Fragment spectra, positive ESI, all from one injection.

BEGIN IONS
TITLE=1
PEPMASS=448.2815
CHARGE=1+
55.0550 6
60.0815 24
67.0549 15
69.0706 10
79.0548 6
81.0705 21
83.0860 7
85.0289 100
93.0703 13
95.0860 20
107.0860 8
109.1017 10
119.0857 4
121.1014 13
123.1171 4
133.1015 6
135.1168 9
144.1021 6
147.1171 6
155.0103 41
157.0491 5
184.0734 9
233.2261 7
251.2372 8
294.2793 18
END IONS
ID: Best ion formula, uncertain: C22H43NO6P+. Another ion of the same compound would help confirm this. It comes off at 966 s.
Annotated peaks: m/z 294.2793 C19H36NO+ (loss of C3H7O5P); m/z 251.2372 C17H31O+ (loss of C5H12NO5P); m/z 184.0734 C5H15NO4P+; m/z 155.0103 C3H8O5P+; m/z 147.1171 C11H15+; m/z 144.1021 C7H14NO2+; m/z 135.1168 C10H15+; m/z 133.1015 C10H13+; m/z 123.1171 C9H15+; m/z 121.1014 C9H13+; m/z 119.0857 C9H11+; m/z 109.1017 C8H13+; m/z 107.0860 C8H11+; m/z 95.0860 C7H11+; m/z 93.0703 C7H9+; m/z 85.0289 C4H5O2+; m/z 83.0860 C6H11+; m/z 81.0705 C6H9+; m/z 79.0548 C6H7+; m/z 69.0706 C5H9+; m/z 67.0549 C5H7+; m/z 60.0815 C3H10N+; m/z 55.0550 C4H7+

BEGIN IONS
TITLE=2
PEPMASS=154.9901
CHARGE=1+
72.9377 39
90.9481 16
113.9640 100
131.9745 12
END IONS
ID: Reads as inorganic or metal-containing ion. It comes off at 953 s.

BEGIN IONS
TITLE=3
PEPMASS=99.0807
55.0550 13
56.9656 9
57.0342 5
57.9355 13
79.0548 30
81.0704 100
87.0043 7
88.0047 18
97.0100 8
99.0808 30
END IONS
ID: Likely formula C6H10O ([M+H]+, ion C6H11O+). It comes off at 955 s.
Annotated peaks: m/z 99.0808 C6H11O+ precursor; m/z 81.0704 C6H9+ (loss of H2O); m/z 57.0342 C3H5O+ (loss of C3H6); m/z 55.0550 C4H7+ (loss of C2H4O)
Candidates for C6H10O [M+H]+, with the chance of each: Cyclohexanone, O=C1CCCCC1 10%; something else 90%

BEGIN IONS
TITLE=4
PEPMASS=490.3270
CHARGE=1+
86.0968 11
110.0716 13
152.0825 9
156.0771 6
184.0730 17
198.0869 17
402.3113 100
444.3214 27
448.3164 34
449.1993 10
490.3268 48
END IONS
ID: Low-mass fragments fit 156.0771 C6H10N3O2+, 152.0825 C7H10N3O+, 110.0716 C5H8N3+, 86.0968 C5H12N+. It comes off at 963 s.

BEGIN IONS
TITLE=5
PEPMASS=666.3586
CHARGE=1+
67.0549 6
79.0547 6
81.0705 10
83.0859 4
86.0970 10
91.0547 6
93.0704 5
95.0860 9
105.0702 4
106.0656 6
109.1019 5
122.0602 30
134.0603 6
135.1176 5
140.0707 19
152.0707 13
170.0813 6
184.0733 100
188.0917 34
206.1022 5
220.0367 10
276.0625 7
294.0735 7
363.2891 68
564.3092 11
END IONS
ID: Formula candidates: C33H52N3O11+ (100% of fragment height). Low-mass fragments fit 152.0707 C8H10NO2+, 140.0707 C7H10NO2+, 122.0602 C7H8NO+, 109.1019 C8H13+, 106.0656 C7H8N+, 95.0860 C7H11+, 91.0547 C7H7+, 86.0970 C5H12N+, 81.0705 C6H9+, 79.0547 C6H7+, 67.0549 C5H7+. It comes off at 959 s.

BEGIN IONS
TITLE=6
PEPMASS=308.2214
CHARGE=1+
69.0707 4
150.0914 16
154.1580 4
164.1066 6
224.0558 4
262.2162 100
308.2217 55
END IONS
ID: Likely formula C18H29NO3 ([M+H]+, ion C18H30NO3+). It comes off at 952 s.

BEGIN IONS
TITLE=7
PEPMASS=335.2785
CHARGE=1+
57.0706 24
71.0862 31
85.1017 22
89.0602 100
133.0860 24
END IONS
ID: Tentatively 2-[2-[2-(2-decoxyethoxy)ethoxy]ethoxy]ethanol, CCCCCCCCCCOCCOCCOCCOCCO or a related isomer (C18H38O5, [M+H]+). Likely class: Organooxygen compounds. It comes off at 962 s.
Annotated peaks: m/z 85.1017 C6H13+; m/z 71.0862 C5H11+; m/z 57.0706 C4H9+
Candidates for C18H38O5 [M+H]+, with the chance of each: 2-[2-[2-(2-decoxyethoxy)ethoxy]ethoxy]ethanol, CCCCCCCCCCOCCOCCOCCOCCO 48%; something else 52%

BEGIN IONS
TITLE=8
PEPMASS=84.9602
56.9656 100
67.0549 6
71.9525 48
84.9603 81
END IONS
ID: Reads as inorganic or metal-containing ion. This scan alone may not settle the call. It comes off at 956 s.

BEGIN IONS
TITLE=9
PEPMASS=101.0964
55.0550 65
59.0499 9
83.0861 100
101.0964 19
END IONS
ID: Likely formula C6H12O ([M+H]+, ion C6H13O+). It comes off at 955 s.
Annotated peaks: m/z 101.0964 C6H13O+ precursor; m/z 83.0861 C6H11+ (loss of H2O); m/z 59.0499 C3H7O+ (loss of C3H6); m/z 55.0550 C4H7+ (loss of C2H6O)

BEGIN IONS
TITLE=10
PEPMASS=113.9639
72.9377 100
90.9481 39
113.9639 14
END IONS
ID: Reads as inorganic or metal-containing ion. It comes off at 957 s.

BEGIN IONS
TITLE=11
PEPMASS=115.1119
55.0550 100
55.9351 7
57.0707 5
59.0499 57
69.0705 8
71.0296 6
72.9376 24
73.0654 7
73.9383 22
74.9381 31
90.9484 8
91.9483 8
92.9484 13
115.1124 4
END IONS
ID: Likely formula C7H14O ([M+H]+, ion C7H15O+). It comes off at 955 s.
Annotated peaks: m/z 115.1124 C7H15O+ precursor; m/z 73.0654 C4H9O+ (loss of C3H6); m/z 69.0705 C5H9+ (loss of C2H6O); m/z 59.0499 C3H7O+ (loss of C4H8); m/z 57.0707 C4H9+ (loss of C3H6O); m/z 55.0550 C4H7+ (loss of C3H8O)
Candidates for C7H14O [M+H]+, with the chance of each: 5-Methyl-2-hexanone, CC(=O)CCC(C)C 20%; Heptanal, CCCCCCC=O 9%; 4-methyl-2-hexanone, CCC(C)CC(C)=O 6%; 3-Heptanone, CCCCC(=O)CC 5%; 5-Methylhexan-3-one, CCC(=O)CC(C)C 3%; something else 57%

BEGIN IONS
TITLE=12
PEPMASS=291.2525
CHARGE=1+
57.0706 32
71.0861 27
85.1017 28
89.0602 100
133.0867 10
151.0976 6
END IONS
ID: Likely 2-[2-(2-decoxyethoxy)ethoxy]ethanol, CCCCCCCCCCOCCOCCOCCO or a close isomer (C16H34O4, [M+H]+). Likely class: Organooxygen compounds. It comes off at 960 s.
Annotated peaks: m/z 151.0976 C6H15O4+ (loss of C10H20); m/z 85.1017 C6H13+; m/z 71.0861 C5H11+; m/z 57.0706 C4H9+
Candidates for C16H34O4 [M+H]+, with the chance of each: 2-[2-(2-decoxyethoxy)ethoxy]ethanol, CCCCCCCCCCOCCOCCOCCO 73%; something else 27%

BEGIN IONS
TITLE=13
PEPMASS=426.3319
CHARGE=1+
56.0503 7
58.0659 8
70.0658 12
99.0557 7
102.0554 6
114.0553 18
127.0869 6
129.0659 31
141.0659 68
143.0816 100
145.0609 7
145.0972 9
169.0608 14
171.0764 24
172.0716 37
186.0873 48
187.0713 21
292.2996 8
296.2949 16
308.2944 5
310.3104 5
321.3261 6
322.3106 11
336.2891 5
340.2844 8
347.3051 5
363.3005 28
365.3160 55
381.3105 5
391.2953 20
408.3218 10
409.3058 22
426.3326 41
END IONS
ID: Low-mass fragments fit 171.0764 C7H11N2O3+, 169.0608 C7H9N2O3+, 145.0972 C6H13N2O2+, 145.0609 C5H9N2O3+, 143.0816 C6H11N2O2+, 141.0659 C6H9N2O2+, 129.0659 C5H9N2O2+, 127.0869 C6H11N2O+, 114.0553 C5H8NO2+, 102.0554 C4H8NO2+, 99.0557 C4H7N2O+, 70.0658 C4H8N+, 58.0659 C3H8N+. It comes off at 951 s.

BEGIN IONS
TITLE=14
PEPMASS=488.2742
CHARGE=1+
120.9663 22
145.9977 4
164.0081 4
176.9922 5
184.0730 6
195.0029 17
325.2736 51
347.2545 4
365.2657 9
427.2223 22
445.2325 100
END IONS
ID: Composition C22H44NNaO7P+; not identified further. It comes off at 965 s.

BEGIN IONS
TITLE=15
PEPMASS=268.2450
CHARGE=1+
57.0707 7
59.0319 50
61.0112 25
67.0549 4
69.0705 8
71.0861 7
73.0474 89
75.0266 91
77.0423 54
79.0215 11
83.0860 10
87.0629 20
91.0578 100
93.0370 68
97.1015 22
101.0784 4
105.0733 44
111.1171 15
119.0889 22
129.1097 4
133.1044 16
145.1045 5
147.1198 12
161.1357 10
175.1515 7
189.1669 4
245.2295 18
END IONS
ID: Unassigned. It comes off at 963 s.

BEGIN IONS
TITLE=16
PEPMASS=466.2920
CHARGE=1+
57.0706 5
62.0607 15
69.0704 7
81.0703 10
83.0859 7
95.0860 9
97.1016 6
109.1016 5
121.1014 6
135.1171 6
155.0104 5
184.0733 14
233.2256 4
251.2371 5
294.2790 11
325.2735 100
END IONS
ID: Composition C22H45NO7P+; not identified further. It comes off at 962 s.

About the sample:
Species: Caenorhabditis elegans
Instrument: Q Exactive HF
Method: MS2 acquisition: top5
Genotype: wild type (N2)
Material: worm body (endo-metabolome)
Title: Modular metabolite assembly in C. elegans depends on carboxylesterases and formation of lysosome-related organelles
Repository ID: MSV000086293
